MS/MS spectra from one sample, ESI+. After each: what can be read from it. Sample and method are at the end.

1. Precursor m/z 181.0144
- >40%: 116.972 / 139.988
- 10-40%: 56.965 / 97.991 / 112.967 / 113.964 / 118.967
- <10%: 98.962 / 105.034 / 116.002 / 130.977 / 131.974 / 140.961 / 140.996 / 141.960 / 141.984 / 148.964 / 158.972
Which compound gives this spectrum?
Reads as inorganic or metal-containing ion. Retention time: 298 s.

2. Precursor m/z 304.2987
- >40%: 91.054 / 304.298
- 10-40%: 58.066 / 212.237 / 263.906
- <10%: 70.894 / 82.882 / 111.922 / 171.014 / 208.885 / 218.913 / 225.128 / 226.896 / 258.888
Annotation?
[M]+ of C21H38N: Benzododecinium, CCCCCCCCCCCC[N+](C)(C)Cc1ccccc1, or an isomer much like it. Class: Benzene and substituted derivatives. A better scan would help confirm this. Retention time: 298 s.
Candidates for C21H38N [M]+, with the chance of each: 0.92 Benzododecinium, CCCCCCCCCCCC[N+](C)(C)Cc1ccccc1; 0.08 something else
Peak assignments: m/z 58.066 C3H8N+; m/z 91.054 C7H7+; m/z 212.237 C14H30N+ (C7H8 lost); m/z 304.298 C21H38N+ (precursor)

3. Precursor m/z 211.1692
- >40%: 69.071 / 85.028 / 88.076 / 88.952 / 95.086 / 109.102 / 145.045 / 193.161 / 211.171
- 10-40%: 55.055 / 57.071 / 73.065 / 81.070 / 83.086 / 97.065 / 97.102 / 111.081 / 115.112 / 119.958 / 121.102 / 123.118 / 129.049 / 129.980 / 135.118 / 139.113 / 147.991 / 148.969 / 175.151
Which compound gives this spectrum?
The ion is C13H23O2+. A better scan would help confirm this. Retention time: 299 s.

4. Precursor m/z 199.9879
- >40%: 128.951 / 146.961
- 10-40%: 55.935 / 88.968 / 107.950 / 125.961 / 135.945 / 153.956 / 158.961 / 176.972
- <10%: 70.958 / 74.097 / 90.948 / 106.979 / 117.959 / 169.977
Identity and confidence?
Reads as inorganic or metal-containing ion. Retention time: 300 s.

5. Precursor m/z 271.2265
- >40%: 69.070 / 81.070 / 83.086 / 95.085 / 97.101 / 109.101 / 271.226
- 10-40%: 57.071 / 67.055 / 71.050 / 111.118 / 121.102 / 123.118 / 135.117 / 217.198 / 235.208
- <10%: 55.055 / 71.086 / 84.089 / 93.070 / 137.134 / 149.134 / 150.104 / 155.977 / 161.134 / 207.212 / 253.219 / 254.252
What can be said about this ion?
Likely formula C16H30O3 ([M+H]+, ion C16H31O3+). Retention time: 307 s.
Peak assignments: m/z 55.055 C4H7+; m/z 57.071 C4H9+; m/z 67.055 C5H7+; m/z 69.070 C5H9+; m/z 71.050 C4H7O+; m/z 71.086 C5H11+; m/z 81.070 C6H9+; m/z 83.086 C6H11+; m/z 93.070 C7H9+; m/z 95.085 C7H11+; m/z 97.101 C7H13+; m/z 109.101 C8H13+; m/z 135.117 C10H15+; m/z 271.226 C16H31O3+ (precursor)

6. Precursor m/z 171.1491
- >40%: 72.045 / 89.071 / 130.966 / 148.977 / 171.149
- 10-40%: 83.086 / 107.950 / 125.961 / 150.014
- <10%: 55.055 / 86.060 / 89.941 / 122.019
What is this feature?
Ion formula probably C9H19N2O+. Retention time: 308 s.

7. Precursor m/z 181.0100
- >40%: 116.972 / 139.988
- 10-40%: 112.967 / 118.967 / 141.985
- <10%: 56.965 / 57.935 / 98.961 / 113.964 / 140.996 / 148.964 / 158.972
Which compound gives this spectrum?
Reads as inorganic or metal-containing ion. Retention time: 308 s.

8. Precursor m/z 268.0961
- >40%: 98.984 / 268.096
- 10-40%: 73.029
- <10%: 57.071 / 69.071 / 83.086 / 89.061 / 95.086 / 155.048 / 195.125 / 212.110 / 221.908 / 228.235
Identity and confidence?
Ion formula probably C16H14NO3+. The call may need more than this one scan. Much of the strong signal is not assigned to this ion. Retention time: 309 s.

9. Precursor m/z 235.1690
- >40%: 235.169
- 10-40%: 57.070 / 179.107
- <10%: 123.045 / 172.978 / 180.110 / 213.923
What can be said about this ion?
[M+H]+ of C15H22O2, probably 3,5-Ditert-butyl-4-hydroxybenzaldehyde, CC(C)(C)c1cc(C=O)cc(C(C)(C)C)c1O. Retention time: 309 s.
Candidates for C15H22O2 [M+H]+, with the chance of each: 0.82 3,5-Ditert-butyl-4-hydroxybenzaldehyde, CC(C)(C)c1cc(C=O)cc(C(C)(C)C)c1O; 0.08 3,5-Di-tert-butylsalicylaldehyde, CC(C)(C)c1cc(C=O)c(O)c(C(C)(C)C)c1; 0.10 something else
Peak assignments: m/z 57.070 C4H9+ (*C(C)(C)C); m/z 123.045 C7H7O2+; m/z 179.107 C11H15O2+ (*c1cc(C=O)cc(C(C)(C)C)c1O); m/z 235.169 C15H23O2+ (precursor)

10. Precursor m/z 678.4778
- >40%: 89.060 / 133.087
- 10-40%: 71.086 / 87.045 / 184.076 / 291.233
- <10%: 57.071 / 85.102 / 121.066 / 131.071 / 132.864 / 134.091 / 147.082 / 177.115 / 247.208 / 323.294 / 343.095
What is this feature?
Not annotated. Retention time: 309 s.

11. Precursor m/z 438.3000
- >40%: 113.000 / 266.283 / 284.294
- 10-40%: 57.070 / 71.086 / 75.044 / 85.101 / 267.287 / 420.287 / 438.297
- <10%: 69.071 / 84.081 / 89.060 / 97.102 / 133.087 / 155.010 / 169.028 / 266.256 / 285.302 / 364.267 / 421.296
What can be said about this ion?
Not annotated. Retention time: 309 s.

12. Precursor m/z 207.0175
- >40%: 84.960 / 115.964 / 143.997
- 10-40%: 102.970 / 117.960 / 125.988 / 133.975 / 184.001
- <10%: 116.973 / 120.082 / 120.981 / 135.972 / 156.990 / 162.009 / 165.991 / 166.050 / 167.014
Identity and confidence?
Reads as inorganic or metal-containing ion. Retention time: 311 s.

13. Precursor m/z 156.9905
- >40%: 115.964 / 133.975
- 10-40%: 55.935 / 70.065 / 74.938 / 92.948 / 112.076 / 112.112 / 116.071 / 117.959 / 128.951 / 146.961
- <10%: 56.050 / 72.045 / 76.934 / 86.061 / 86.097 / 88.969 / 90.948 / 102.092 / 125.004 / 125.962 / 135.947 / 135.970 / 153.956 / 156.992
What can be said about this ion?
Reads as inorganic or metal-containing ion. A better scan would help confirm this. Retention time: 311 s.

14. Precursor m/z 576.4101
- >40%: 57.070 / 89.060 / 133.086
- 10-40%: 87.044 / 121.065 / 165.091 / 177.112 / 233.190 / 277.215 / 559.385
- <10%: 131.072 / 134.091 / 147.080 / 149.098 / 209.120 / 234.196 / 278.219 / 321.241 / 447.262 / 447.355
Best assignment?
[M+NH4]+ of C30H54O9; best candidate, uncertain: Anapoe-X-114, CC(C)(C)CC(C)(C)c1ccc(OCCOCCOCCOCCOCCOCCOCCOCCO)cc1. Retention time: 313 s.
Candidates for C30H54O9 [M+NH4]+, with the chance of each: 0.53 Anapoe-X-114, CC(C)(C)CC(C)(C)c1ccc(OCCOCCOCCOCCOCCOCCOCCOCCO)cc1; 0.11 CCCCCCCCc1ccc(OCCOCCOCCOCCOCCOCCOCCOCCO)cc1; 0.36 something else
Peak assignments: m/z 57.070 C4H9+; m/z 87.044 C4H7O2+; m/z 89.060 C4H9O2+; m/z 121.065 C8H9O+; m/z 133.086 C6H13O3+; m/z 147.080 C10H11O+; m/z 165.091 C10H13O2+; m/z 177.112 C8H17O4+; m/z 233.190 C16H25O+; m/z 277.215 C18H29O2+; m/z 559.385 C30H55O9+ (NH3 lost)

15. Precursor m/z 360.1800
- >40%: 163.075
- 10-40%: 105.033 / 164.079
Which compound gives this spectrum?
[M+NH4]+ of C20H22O5; best candidate, uncertain: Di(propylene glycol) dibenzoate, CC(COCC(C)OC(=O)c1ccccc1)OC(=O)c1ccccc1. Class: Benzene and substituted derivatives. Retention time: 315 s.
Candidates for C20H22O5 [M+NH4]+, with the chance of each: 0.63 Di(propylene glycol) dibenzoate, CC(COCC(C)OC(=O)c1ccccc1)OC(=O)c1ccccc1; 0.14 2-(2-benzoyloxypropoxy)propyl benzoate, CC(COC(=O)c1ccccc1)OCC(C)OC(=O)c1ccccc1; 0.06 2-(1-benzoyloxypropan-2-yloxy)propyl benzoate, CC(COC(=O)c1ccccc1)OC(C)COC(=O)c1ccccc1; 0.04 3-(3-benzoyloxypropoxy)propyl benzoate, O=C(OCCCOCCCOC(=O)c1ccccc1)c1ccccc1; 0.13 something else
Peak assignments: m/z 105.033 C7H5O+; m/z 163.075 C10H11O2+

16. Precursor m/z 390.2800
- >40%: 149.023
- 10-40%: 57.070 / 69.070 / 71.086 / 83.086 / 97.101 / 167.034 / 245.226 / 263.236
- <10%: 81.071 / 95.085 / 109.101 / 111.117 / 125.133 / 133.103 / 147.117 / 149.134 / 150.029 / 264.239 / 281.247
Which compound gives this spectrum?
Unassigned. Retention time: 316 s.

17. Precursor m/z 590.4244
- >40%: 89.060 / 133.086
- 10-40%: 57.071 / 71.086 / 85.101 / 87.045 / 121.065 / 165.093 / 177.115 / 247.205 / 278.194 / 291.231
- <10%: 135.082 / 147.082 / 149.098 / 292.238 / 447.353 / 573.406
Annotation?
Tentatively CCCCCCCCCc1ccc(OCCOCCOCCOCCOCCOCCOCCOCCO)cc1 or a related isomer (C31H56O9, [M+NH4]+). Class: Phenol ethers. Retention time: 316 s.
Candidates for C31H56O9 [M+NH4]+, with the chance of each: 0.42 CCCCCCCCCc1ccc(OCCOCCOCCOCCOCCOCCOCCOCCO)cc1; 0.07 CCCCCCC(C)(C)c1ccc(OCCOCCOCCOCCOCCOCCOCCOCCO)cc1; 0.03 CCC(C)CCC(CC)c1ccc(OCCOCCOCCOCCOCCOCCOCCOCCO)cc1; 0.48 something else
Peak assignments: m/z 57.071 C4H9+; m/z 71.086 C5H11+; m/z 85.101 C6H13+; m/z 87.045 C4H7O2+; m/z 121.065 C8H9O+; m/z 247.205 C17H27O+; m/z 291.231 C19H31O2+

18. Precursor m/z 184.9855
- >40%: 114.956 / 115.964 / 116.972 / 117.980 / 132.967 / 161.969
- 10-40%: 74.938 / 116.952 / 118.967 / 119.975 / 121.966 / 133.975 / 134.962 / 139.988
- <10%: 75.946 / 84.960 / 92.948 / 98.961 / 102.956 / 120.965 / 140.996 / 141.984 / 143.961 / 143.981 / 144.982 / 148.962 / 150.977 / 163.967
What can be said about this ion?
Reads as inorganic or metal-containing ion. Retention time: 317 s.

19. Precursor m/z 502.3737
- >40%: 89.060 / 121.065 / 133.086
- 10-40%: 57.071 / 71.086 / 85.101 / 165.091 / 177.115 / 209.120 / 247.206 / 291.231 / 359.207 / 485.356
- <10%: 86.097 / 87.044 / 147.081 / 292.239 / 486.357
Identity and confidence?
Tentatively CCCCCCCCCc1ccc(OCCOCCOCCOCCOCCOCCO)cc1 or a related isomer (C27H48O7, [M+NH4]+). Class: Benzene and substituted derivatives. Retention time: 317 s.
Candidates for C27H48O7 [M+NH4]+, with the chance of each: 0.21 CCCCCCC(C)(C)c1ccc(OCCOCCOCCOCCOCCOCCO)cc1; 0.14 CCCCCCCCCc1ccc(OCCOCCOCCOCCOCCOCCO)cc1; 0.65 something else
Peak assignments: m/z 57.071 C4H9+; m/z 71.086 C5H11+; m/z 85.101 C6H13+; m/z 87.044 C4H7O2+; m/z 121.065 C8H9O+; m/z 147.081 C10H11O+; m/z 165.091 C10H13O2+; m/z 209.120 C15H15N+•; m/z 359.207 C18H31O7+

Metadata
MS platform: Q Exactive
Preparation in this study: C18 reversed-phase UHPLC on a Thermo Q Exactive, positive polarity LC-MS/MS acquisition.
Run type: standard
Method: C18 RP-UHPLC, positive mode, Q Exactive
Study: ONR HumanStudy
Keywords: Sleep
